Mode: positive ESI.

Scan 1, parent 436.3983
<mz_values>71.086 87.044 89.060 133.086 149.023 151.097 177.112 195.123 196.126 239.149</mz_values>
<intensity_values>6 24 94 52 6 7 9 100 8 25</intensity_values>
<assignment>"C5H11+" "C4H7O2+" "" "" "" "C6H15O4+" "" "C8H19O5+" "" ""</assignment>
Result: [M+NH4]+ of C24H50O5; a weak lead is 2-[2-[2-(2-hexadecoxyethoxy)ethoxy]ethoxy]ethanol, CCCCCCCCCCCCCCCCOCCOCCOCCOCCO or something close to it. Observed at 6.6 min.
Structure candidates for C24H50O5 [M+NH4]+, most likely first: 2-[2-[2-(2-hexadecoxyethoxy)ethoxy]ethoxy]ethanol, CCCCCCCCCCCCCCCCOCCOCCOCCOCCO 0.68; something else 0.32

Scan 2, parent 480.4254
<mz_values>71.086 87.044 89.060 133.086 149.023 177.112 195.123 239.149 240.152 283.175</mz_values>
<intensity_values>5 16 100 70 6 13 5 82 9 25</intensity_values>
<assignment>"C5H11+" "C4H7O2+" "" "" "" "" "C8H19O5+" "C10H23O6+" "" ""</assignment>
Result: [M+NH4]+ of C26H54O6; a weak lead is 2-[2-[2-[2-(2-hexadecoxyethoxy)ethoxy]ethoxy]ethoxy]ethanol, CCCCCCCCCCCCCCCCOCCOCCOCCOCCOCCO or something close to it. Likely class: Organooxygen compounds. Observed at 6.6 min.
Structure candidates for C26H54O6 [M+NH4]+, most likely first: 2-[2-[2-[2-(2-hexadecoxyethoxy)ethoxy]ethoxy]ethoxy]ethanol, CCCCCCCCCCCCCCCCOCCOCCOCCOCCOCCO 0.53; CCCCCCCCCCCCCCC(C)OCCOCCOCCOCCOCCO (in silico) 0.04; something else 0.43

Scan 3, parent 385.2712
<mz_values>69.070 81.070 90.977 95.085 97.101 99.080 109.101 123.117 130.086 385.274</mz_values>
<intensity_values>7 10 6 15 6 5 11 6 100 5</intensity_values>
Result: Composition C20H42KO4+; not identified further. This ion alone may not settle the call. Much of the strong signal is not assigned to this ion. Observed at 6.6 min.

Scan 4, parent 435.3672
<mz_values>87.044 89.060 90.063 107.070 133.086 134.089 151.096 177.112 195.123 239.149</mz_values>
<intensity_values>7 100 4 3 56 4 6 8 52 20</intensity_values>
<assignment>"C4H7O2+" "" "" "" "" "" "C6H15O4+" "" "C8H19O5+" "C10H23O6+"</assignment>
Result: [M+H]+ of C24H50O6; a weak lead is CCCCCCCCCCCCCCOCCOCCOCCOCCOCCO or something close to it. Likely class: Organooxygen compounds. Observed at 6.6 min.
Structure candidates for C24H50O6 [M+H]+, most likely first: CCCCCCCCCCCCCCOCCOCCOCCOCCOCCO 0.50; something else 0.50

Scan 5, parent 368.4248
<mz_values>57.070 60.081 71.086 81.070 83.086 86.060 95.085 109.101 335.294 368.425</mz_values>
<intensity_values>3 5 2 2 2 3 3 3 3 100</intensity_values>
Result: Best ion formula, uncertain: C25H54N+. Observed at 6.7 min.

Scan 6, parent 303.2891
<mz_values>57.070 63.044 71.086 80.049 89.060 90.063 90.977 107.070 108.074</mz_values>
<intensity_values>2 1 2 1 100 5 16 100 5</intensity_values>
<assignment>"" "" "" "" "" "" "" "C4H11O3+" ""</assignment>
Result: [M+H]+ of C18H38O3; a weak lead is 2-(2-tetradecoxyethoxy)ethanol, CCCCCCCCCCCCCCOCCOCCO or something close to it. Observed at 6.6 min.
Structure candidates for C18H38O3 [M+H]+, most likely first: 2-(2-tetradecoxyethoxy)ethanol, CCCCCCCCCCCCCCOCCOCCO 0.51; something else 0.49

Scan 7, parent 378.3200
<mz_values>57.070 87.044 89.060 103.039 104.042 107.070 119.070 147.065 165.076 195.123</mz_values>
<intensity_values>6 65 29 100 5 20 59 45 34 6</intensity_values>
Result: Small ions: 165.076 C6H13O5+, 147.065 C6H11O4+, 119.070 C5H11O3+, 107.070 C4H11O3+, 103.039 C4H7O3+, 89.060 C4H9O2+, 87.044 C4H7O2+, 57.070 C4H9+. Candidate ion formulas, none certain: C20H44NO5+ (score 0.36, explains 94%). Observed at 6.5 min.

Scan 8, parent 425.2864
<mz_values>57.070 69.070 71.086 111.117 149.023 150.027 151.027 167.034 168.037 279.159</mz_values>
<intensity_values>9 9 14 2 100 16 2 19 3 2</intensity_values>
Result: Composition C22H42NaO6+; not identified further. This ion alone may not settle the call. Observed at 6.7 min.

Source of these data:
Mass spectrometer: Q Exactive
Run type: blank
Data set: Mice GI lumen contents
Repository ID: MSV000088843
